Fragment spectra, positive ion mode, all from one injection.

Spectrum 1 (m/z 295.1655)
mass=84.045, rel=74, annotation=C4H6NO+; mass=86.098, rel=216; mass=110.070, rel=81; mass=119.049, rel=105, annotation=C8H7O+; mass=120.084, rel=139; mass=123.045, rel=109, annotation=C7H7O2+; mass=128.072, rel=79; mass=128.108, rel=89, annotation=C7H14NO+; mass=134.097, rel=79, annotation=C9H12N+; mass=136.075, rel=706, annotation=C8H10NO+; mass=137.079, rel=78; mass=147.044, rel=79, annotation=C9H7O2+; mass=160.082, rel=71; mass=163.043, rel=71; mass=164.093, rel=999, annotation=C9H12N2O+•; mass=165.055, rel=206, annotation=C9H9O3+; mass=180.065, rel=80, annotation=C9H10NO3+; mass=182.082, rel=163, annotation=C9H12NO3+; mass=212.130, rel=81; mass=230.139, rel=84, annotation=C11H20NO4+ loss of C4H3N; mass=248.133, rel=73; mass=293.150, rel=81
ID: Tentative composition C15H23N2O4+. Class: Carboxylic acids and derivatives. (p = 0.58). Retention time: 61 s.
Ranked candidates for C15H22N2O4 [M+H]+: 2-(5-aminohexanoylamino)-3-(4-hydroxyphenyl)propanoic acid, CC(N)CCCC(=O)NC(Cc1ccc(O)cc1)C(=O)O 0.06; H-Leu-Tyr-OH, CC(C)CC(N)C(=O)NC(Cc1ccc(O)cc1)C(=O)O 0.04; something else 0.90

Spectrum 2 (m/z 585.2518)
mass=176.071, rel=145, annotation=C10H10NO2+; mass=192.065, rel=101, annotation=C10H10NO3+; mass=198.111, rel=141; mass=208.060, rel=619, annotation=C10H10NO4+; mass=238.071, rel=185, annotation=C11H12NO5+; mass=244.119, rel=314, annotation=C11H18NO5+; mass=256.082, rel=147, annotation=C11H14NO6+; mass=261.145, rel=157, annotation=C11H21N2O5+; mass=339.155, rel=999; mass=340.161, rel=210; mass=341.155, rel=380, annotation=C12H25N2O9+; mass=351.153, rel=154; mass=369.166, rel=277; mass=371.166, rel=170, annotation=C13H27N2O10+; mass=387.180, rel=300, annotation=C22H27O6+; mass=389.176, rel=167, annotation=C13H29N2O11+; mass=405.192, rel=178, annotation=C22H29O7+; mass=407.186, rel=129, annotation=C13H31N2O12+; mass=549.230, rel=386, annotation=C23H37N2O13+ loss of 2 H2O; mass=551.230, rel=261; mass=567.240, rel=140, annotation=C23H39N2O14+ loss of H2O; mass=569.239, rel=101
ID: Ion C23H41N2O15+, likely [M+H]+ of C23H40N2O15; structure open. (p = 0.72). Retention time: 65 s.

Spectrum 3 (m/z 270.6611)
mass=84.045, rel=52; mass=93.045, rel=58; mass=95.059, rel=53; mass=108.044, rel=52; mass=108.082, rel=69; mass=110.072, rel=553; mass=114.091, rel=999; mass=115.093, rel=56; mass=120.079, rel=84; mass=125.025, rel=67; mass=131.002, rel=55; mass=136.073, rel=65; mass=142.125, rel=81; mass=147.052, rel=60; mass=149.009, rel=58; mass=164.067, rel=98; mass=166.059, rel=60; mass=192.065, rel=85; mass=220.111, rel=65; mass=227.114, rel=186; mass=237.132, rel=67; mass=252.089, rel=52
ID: Unknown. Retention time: 64 s.

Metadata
Source given for the study: food fermentation metagenome
Instrument: maXis
Preparation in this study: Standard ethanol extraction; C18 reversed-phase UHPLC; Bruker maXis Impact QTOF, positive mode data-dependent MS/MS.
Method: C18 UHPLC, positive mode, maXis Impact
Beverage type: grain/grass
Material: pumpkin beer home brew AS sample
Extract: ethanol
Data set: GFOP - Food - Beverage - plate28 beverage
MassIVE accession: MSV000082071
